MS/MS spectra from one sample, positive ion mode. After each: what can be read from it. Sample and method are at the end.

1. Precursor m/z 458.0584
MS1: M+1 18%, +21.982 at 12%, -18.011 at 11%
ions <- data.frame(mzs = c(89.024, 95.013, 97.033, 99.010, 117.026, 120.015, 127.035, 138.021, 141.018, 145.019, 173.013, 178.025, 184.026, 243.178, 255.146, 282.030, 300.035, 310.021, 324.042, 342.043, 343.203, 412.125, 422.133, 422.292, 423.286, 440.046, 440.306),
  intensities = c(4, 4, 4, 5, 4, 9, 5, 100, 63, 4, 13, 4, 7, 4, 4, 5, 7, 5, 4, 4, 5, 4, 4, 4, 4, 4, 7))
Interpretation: Small ions: 99.010 C4H3O3+. Ranked ion formulas (unconfirmed): C16H17N3O11P+, score 0.18. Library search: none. tR 7.1 min.

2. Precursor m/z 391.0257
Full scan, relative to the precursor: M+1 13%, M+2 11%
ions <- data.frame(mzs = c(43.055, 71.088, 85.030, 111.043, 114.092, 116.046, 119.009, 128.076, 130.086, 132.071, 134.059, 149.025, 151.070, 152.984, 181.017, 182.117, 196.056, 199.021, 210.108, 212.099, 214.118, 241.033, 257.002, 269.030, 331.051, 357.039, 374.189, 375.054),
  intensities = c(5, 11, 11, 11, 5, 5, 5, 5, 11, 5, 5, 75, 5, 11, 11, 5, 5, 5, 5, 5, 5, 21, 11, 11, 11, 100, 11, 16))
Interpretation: The ion is C12H16KO12+. This ion alone may not settle the call. Much of the strong signal is not assigned to this ion. tR 7.2 min.

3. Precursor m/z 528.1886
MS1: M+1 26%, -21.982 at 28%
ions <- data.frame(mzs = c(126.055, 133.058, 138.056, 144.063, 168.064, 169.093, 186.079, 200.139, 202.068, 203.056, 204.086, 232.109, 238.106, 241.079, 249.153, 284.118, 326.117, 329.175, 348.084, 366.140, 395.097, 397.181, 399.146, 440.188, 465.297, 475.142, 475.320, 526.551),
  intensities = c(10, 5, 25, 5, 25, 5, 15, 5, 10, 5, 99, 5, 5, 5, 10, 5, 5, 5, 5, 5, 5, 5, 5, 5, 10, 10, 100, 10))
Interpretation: The ion is C20H34NO15+. tR 7.2 min.

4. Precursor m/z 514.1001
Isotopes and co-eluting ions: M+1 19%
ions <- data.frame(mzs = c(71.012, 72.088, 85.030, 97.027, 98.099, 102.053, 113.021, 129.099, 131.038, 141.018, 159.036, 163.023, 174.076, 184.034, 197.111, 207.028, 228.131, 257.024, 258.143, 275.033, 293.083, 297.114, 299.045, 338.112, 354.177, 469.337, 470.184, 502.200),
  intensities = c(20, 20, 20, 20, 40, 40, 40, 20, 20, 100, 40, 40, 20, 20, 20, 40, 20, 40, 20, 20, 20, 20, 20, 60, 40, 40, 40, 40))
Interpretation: Small ions: 85.030 C4H5O2+, 71.012 C3H3O2+. No confident formula. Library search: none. tR 7.2 min.

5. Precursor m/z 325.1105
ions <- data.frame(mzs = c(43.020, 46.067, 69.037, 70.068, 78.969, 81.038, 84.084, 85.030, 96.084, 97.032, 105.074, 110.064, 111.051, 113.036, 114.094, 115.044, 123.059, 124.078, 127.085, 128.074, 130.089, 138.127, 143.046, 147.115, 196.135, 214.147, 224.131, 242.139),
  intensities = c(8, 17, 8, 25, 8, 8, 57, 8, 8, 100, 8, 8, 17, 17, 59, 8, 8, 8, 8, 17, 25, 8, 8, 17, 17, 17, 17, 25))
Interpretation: Small ions: 114.094 C6H12NO+, 85.030 C4H5O2+. No confident formula. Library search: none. tR 7.2 min.

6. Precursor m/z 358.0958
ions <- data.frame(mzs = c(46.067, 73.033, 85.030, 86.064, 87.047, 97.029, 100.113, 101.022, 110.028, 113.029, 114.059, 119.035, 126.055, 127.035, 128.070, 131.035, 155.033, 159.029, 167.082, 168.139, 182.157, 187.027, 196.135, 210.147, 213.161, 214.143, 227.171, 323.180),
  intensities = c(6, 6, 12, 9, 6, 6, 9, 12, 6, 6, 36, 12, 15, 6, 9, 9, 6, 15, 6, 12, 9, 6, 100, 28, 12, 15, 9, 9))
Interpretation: Small ions: 100.113 C6H14N+, 85.030 C4H5O2+. No confident formula. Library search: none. The spectrum may be mixed. tR 7.2 min.

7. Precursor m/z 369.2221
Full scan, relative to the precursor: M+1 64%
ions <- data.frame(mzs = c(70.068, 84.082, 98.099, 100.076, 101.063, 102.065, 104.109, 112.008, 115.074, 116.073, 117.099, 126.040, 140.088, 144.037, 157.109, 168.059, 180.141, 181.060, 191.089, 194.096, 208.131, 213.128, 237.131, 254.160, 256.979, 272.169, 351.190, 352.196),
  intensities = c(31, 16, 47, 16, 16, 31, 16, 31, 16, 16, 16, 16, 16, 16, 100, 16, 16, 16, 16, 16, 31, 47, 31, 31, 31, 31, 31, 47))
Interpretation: Small ions: 116.073 C5H10NO2+, 104.109 C5H14NO+, 84.082 C5H10N+. No confident formula. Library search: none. tR 7.2 min.

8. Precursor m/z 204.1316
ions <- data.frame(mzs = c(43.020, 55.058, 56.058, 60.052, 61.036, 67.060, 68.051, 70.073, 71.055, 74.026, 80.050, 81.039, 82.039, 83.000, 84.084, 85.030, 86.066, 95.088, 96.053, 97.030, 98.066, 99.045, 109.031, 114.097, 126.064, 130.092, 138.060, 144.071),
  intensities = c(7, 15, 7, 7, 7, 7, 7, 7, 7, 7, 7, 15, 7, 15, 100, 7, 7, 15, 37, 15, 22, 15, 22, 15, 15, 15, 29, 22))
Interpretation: No confident formula. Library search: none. tR 7.3 min.

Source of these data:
Species: Haliotis discus hannai
MS platform: ABI Sciex 5600 TripleTOF
Treatment: 31 °C acute heat for 3 hours
Acclimation: 30 °C for 62 days
Material: hepatopancreas
Method: positive ion mode, HILIC
Sample metadata: chromatography: HILIC; Acquity UPLC BEH Amide (100 x 2.1mm, 1.7µm); heat exposure: group H exposure to 31°C for 3hours
Project: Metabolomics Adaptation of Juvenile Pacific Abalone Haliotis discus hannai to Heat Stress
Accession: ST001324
